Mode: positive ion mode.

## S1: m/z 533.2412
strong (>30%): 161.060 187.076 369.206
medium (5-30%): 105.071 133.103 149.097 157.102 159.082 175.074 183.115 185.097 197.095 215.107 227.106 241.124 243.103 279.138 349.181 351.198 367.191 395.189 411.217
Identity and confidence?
C28H37O10+; most likely C28H36O10 as [M+H]+. No structure assigned. A better scan would help confirm this. Eluted at 414 s.
Candidates for C28H36O10 [M+H]+, with the chance of each: Nomilinic acid, CC(=O)OC(CC(=O)O)C1(C)C(C(C)(C)O)CC(=O)C2(C)C1CCC1(C)C(c3ccoc3)OC(=O)C3OC312, p=44%; CC(=O)OC(C)(C)C1C(=O)CC2(C)C(CCC3(C)C(c4ccoc4)OC(=O)C4OC432)C1(C)C(O)CC(=O)O, p=5%; CC(=O)OC1CC2C(C)(C)OC(=O)CC(O)C2(C)C2C(O)CC3(C)C(c4ccoc4)OC(=O)C4OC43C12C, p=4%; other, p=47%
Peak formulas, by exact mass: 395.189 C17H31O10+; 369.206 C23H29O4+; 279.138 C19H19O2+; 243.103 C15H15O3+; 227.106 C15H15O2+; 215.107 C14H15O2+; 197.095 C14H13O+; 187.076 C12H11O2+; 185.097 C13H13O+; 183.115 C14H15+; 175.074 C11H11O2+; 161.060 C10H9O2+; 157.102 C12H13+; 149.097 C10H13O+

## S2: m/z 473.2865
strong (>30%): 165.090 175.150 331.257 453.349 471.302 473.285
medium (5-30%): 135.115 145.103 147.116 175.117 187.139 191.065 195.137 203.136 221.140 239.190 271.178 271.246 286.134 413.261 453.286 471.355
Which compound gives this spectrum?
Best ion formula, uncertain: C26H42NaO6+. A better scan would help confirm this. Eluted at 489 s.

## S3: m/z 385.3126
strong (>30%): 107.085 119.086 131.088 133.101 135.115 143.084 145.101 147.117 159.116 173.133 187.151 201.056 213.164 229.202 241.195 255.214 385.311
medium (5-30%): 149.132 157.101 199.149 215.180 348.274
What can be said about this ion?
Composition C26H41O2+; not identified further. A better scan would help confirm this. Eluted at 412 s.
Peak formulas, by exact mass: 385.311 C26H41O2+ precursor; 241.195 C18H25+; 215.180 C16H23+; 213.164 C16H21+; 199.149 C15H19+; 173.133 C13H17+; 159.116 C12H15+; 157.101 C12H13+; 149.132 C11H17+; 147.117 C11H15+; 145.101 C11H13+; 143.084 C11H11+; 133.101 C10H13+; 119.086 C9H11+; 107.085 C8H11+

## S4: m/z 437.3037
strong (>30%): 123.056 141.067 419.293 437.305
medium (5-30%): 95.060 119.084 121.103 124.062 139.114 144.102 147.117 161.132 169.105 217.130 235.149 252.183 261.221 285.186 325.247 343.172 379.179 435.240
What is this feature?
Best ion formula, uncertain: C24H41N2O5+. A better scan would help confirm this. Eluted at 403 s.
Peak formulas, by exact mass: 437.305 C24H41N2O5+ precursor; 419.293 C24H39N2O4+; 325.247 C18H33N2O3+; 261.221 C18H29O+; 235.149 C18H19+; 161.132 C12H17+; 147.117 C11H15+; 144.102 C7H14NO2+; 141.067 C6H9N2O2+; 123.056 C6H7N2O+; 119.084 C9H11+; 95.060 C5H7N2+

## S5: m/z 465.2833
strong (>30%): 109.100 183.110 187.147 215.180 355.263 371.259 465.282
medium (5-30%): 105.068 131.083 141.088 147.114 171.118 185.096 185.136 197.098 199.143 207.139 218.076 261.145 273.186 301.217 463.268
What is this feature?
Best ion formula, uncertain: C26H41O7+. Eluted at 423 s.
Peak formulas, by exact mass: 465.282 C26H41O7+ precursor; 371.259 C24H35O3+; 355.263 C24H35O2+; 301.217 C20H29O2+; 273.186 C18H25O2+; 215.180 C16H23+; 207.139 C13H19O2+; 187.147 C14H19+; 185.096 C13H13O+; 171.118 C13H15+; 109.100 C8H13+; 105.068 C8H9+

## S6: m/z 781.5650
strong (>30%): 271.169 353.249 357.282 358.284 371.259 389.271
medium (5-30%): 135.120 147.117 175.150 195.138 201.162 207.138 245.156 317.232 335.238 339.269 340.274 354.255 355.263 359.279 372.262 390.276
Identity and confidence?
C48H77O8+; most likely C48H76O8 as [M+H]+. No structure assigned. Class: Steroids and steroid derivatives. Eluted at 407 s.
Candidates for C48H76O8 [M+H]+, with the chance of each: CC(CCC(=O)O)C1CCC2C3C(O)CC4CC(OC(=O)CCC(C)C5CCC6C7C(=O)CC8CC(O)CCC8(C)C7CC(O)C56C)CCC4(C)C3CCC12C (in silico), p=10%; CC(CCC(=O)OC1CCC2(C)C(C1)CC(O)C1C2CCC2(C)C(C(C)CCC(=O)O)CCC12)C1CCC2C3C(=O)C(O)C4CC(O)CCC4(C)C3CCC12C (in silico), p=6%; other, p=84%
Peak formulas, by exact mass: 389.271 C24H37O4+; 371.259 C24H35O3+; 359.279 C20H39O5+; 355.263 C24H35O2+; 339.269 C24H35O+; 335.238 C24H31O+; 317.232 C17H33O5+; 271.169 C18H23O2+; 207.138 C13H19O2+; 201.162 C15H21+; 195.138 C12H19O2+; 147.117 C11H15+

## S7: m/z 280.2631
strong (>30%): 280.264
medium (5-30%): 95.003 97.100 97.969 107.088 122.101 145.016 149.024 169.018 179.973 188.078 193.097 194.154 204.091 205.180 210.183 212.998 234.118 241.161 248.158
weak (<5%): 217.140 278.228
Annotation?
Best ion formula, uncertain: C18H34NO+. Eluted at 543 s.

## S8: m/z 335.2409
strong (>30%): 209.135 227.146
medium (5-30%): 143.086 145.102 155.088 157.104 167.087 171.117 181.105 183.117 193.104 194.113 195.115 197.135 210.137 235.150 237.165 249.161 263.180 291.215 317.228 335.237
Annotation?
Mass differences fit H2O to 317.228. Ranked ion formulas (unconfirmed): C21H35OS+ 0.79. Under C21H35OS+: peaks explained: 317.228 C21H33S+, 291.215 C19H31S+, 263.180 C17H27S+, 237.165 C15H25S+, 235.150 C15H23S+, 227.146 C13H23OS+, 209.135 C13H21S+, 197.135 C12H21S+, 193.104 C12H17S+, 183.117 C14H15+, 181.105 C11H17S+, 171.117 C13H15+, 157.104 C9H17S+, 155.088 C9H15S+, 145.102 C11H13+, 143.086 C11H11+. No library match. Eluted at 396 s.

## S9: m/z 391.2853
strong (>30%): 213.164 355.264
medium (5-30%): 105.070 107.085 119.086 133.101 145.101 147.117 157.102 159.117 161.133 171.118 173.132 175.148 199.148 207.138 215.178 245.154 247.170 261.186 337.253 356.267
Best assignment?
Composition C24H39O4+; not identified further. Class: Steroids and steroid derivatives. A better scan would help confirm this. Eluted at 428 s.
Peak formulas, by exact mass: 355.264 C24H35O2+; 337.253 C24H33O+; 261.186 C17H25O2+; 247.170 C16H23O2+; 245.154 C16H21O2+; 215.178 C16H23+; 213.164 C16H21+; 207.138 C13H19O2+; 199.148 C15H19+; 175.148 C13H19+; 173.132 C13H17+; 171.118 C13H15+; 161.133 C12H17+; 159.117 C12H15+; 157.102 C12H13+; 147.117 C11H15+; 145.101 C11H13+; 133.101 C10H13+; 119.086 C9H11+; 107.085 C8H11+; 105.070 C8H9+

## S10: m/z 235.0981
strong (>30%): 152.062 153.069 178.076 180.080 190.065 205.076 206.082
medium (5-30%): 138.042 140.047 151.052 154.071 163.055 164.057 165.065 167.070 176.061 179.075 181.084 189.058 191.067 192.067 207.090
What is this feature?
C14H11N4+; most likely C14H10N4 as [M+H]+. No structure assigned. Eluted at 445 s.

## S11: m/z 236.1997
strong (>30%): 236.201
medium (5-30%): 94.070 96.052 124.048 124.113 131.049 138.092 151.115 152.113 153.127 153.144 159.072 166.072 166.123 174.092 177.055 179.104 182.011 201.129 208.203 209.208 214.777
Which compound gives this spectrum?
Composition C15H26NO+; not identified further. A better scan would help confirm this. Eluted at 551 s.

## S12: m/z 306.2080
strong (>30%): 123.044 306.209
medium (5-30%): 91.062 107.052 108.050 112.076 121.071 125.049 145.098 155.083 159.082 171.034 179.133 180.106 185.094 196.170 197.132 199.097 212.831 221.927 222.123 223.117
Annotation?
Composition C18H28NO3+; not identified further. A better scan would help confirm this. Eluted at 407 s.

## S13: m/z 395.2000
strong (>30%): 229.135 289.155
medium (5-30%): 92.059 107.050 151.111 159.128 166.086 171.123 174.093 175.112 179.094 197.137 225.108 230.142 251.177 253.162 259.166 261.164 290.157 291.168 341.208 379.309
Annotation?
Best ion formula, uncertain: C23H27N2O4+. A better scan would help confirm this. Eluted at 403 s.
Peak formulas, by exact mass: 291.168 C16H23N2O3+; 261.164 C20H21+; 229.135 C14H17N2O+; 175.112 C12H15O+; 166.086 C9H12NO2+; 151.111 C10H15O+; 107.050 C7H7O+

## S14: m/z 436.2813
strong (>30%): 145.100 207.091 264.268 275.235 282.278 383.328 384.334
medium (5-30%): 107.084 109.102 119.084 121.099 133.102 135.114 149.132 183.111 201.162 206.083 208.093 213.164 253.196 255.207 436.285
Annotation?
Probably CerP 21:1;O2, C21H42NO6P, as [M+H]+. A better scan would help confirm this. Eluted at 523 s.
Peak formulas, by exact mass: 436.285 C21H43NO6P+ precursor; 282.278 C18H36NO+; 275.235 C19H31O+; 264.268 C18H34N+; 253.196 C19H25+; 213.164 C16H21+; 201.162 C15H21+; 149.132 C11H17+; 145.100 C11H13+; 133.102 C10H13+; 121.099 C9H13+; 119.084 C9H11+; 109.102 C8H13+; 107.084 C8H11+

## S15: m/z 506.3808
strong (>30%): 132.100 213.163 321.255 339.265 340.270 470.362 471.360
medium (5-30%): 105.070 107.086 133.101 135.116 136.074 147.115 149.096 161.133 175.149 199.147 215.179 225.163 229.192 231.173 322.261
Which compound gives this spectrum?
Likely leucinodeoxycholic acid, CC(C)CC(NC(=O)CCC(C)C1CCC2C3CCC4CC(O)CCC4(C)C3CC(O)C12C)C(=O)O or a close isomer (C30H51NO5, [M+H]+). Class: Steroids and steroid derivatives. Eluted at 522 s.
Candidates for C30H51NO5 [M+H]+, with the chance of each: leucinodeoxycholic acid, CC(C)CC(NC(=O)CCC(C)C1CCC2C3CCC4CC(O)CCC4(C)C3CC(O)C12C)C(=O)O, p=72%; Ile-DCA, CCC(C)C(NC(=O)CCC(C)C1CCC2C3CCC4CC(O)CCC4(C)C3CC(O)C12C)C(=O)O, p=3%; other, p=25%
Peak formulas, by exact mass: 470.362 C30H48NO3+; 231.173 C16H23O+; 229.192 C17H25+; 225.163 C17H21+; 215.179 C16H23+; 213.163 C16H21+; 199.147 C15H19+; 175.149 C13H19+; 161.133 C12H17+; 149.096 C10H13O+; 147.115 C11H15+; 136.074 C8H10NO+; 135.116 C10H15+; 132.100 C6H14NO2+; 107.086 C8H11+; 105.070 C8H9+

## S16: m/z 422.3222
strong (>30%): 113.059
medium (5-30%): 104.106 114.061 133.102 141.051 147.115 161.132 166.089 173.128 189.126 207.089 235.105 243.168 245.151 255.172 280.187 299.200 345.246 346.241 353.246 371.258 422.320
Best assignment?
Small ions: 161.132 C12H17+, 104.106 C5H14NO+. No confident formula. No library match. Eluted at 378 s.

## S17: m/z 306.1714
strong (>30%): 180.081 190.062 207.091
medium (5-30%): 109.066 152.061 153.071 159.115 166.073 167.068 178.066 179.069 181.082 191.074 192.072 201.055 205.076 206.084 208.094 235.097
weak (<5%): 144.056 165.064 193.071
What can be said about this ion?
C18H20N5+; most likely C18H19N5 as [M+H]+. No structure assigned. Class: Benzene and substituted derivatives. Eluted at 447 s.
Peak formulas, by exact mass: 235.097 C14H11N4+; 207.091 C14H11N2+; 205.076 C14H9N2+; 180.081 C13H10N+; 178.066 C13H8N+; 159.115 C12H15+; 153.071 C12H9+; 144.056 C8H6N3+

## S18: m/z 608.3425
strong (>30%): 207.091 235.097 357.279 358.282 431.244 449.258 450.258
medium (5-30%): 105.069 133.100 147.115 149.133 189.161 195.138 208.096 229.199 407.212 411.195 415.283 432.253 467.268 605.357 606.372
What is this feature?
Small ions: 149.133 C11H17+. No confident formula. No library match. Eluted at 491 s.

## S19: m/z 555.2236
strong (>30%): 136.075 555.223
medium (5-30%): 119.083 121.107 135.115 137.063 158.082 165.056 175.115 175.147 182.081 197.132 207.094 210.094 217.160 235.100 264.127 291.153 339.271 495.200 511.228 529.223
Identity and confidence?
Composition C28H36NaO10+; not identified further. Another ion of the same compound would help confirm this. Eluted at 416 s.

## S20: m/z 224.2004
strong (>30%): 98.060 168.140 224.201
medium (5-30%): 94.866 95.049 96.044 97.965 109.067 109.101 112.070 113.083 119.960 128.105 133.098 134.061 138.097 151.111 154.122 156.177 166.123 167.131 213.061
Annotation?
Best ion formula, uncertain: C14H26NO+. Eluted at 526 s.

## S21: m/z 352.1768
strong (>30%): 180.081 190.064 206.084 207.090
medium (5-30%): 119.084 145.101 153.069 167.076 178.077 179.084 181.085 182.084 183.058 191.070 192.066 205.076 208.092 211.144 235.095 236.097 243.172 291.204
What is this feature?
[M+H]+ of C19H21N5O2; best candidate, uncertain: CC(C)C(NCc1ccc(-c2ccccc2-c2nn[nH]n2)cc1)C(=O)O. Eluted at 448 s.
Candidates for C19H21N5O2 [M+H]+, with the chance of each: CC(C)C(NCc1ccc(-c2ccccc2-c2nn[nH]n2)cc1)C(=O)O, p=58%; other, p=42%
Peak formulas, by exact mass: 235.095 C14H11N4+; 207.090 C14H11N2+; 205.076 C14H9N2+; 190.064 C14H8N+; 180.081 C13H10N+; 179.084 C14H11+; 153.069 C12H9+; 145.101 C11H13+; 119.084 C9H11+

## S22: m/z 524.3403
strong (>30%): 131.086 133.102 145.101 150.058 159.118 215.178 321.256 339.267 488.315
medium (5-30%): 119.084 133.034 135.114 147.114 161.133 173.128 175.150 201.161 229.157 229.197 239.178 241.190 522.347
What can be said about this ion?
Likely Met-DCA, CSCCC(NC(=O)CCC(C)C1CCC2C3CCC4CC(O)CCC4(C)C3CC(O)C12C)C(=O)O or a close isomer (C29H49NO5S, [M+H]+). Class: Steroids and steroid derivatives. Eluted at 497 s.
Candidates for C29H49NO5S [M+H]+, with the chance of each: Met-DCA, CSCCC(NC(=O)CCC(C)C1CCC2C3CCC4CC(O)CCC4(C)C3CC(O)C12C)C(=O)O, p=20%; Met-CDCA, CSCCC(NC(=O)CCC(C)C1CCC2C3C(O)CC4CC(O)CCC4(C)C3CCC12C)C(=O)O, p=4%; other, p=76%
Peak formulas, by exact mass: 488.315 C29H46NO3S+; 239.178 C18H23+; 229.157 C16H21O+; 215.178 C16H23+; 201.161 C15H21+; 161.133 C12H17+; 159.118 C12H15+; 150.058 C5H12NO2S+; 145.101 C11H13+; 133.102 C10H13+; 131.086 C10H11+; 119.084 C9H11+

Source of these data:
Listed for the study as a whole: Homo sapiens, Rattus norvegicus
Mass spectrometer: maXis
Preparation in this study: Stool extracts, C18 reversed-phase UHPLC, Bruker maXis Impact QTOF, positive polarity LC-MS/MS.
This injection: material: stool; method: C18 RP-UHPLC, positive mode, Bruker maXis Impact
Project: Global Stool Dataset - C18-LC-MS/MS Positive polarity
Tags: Stool
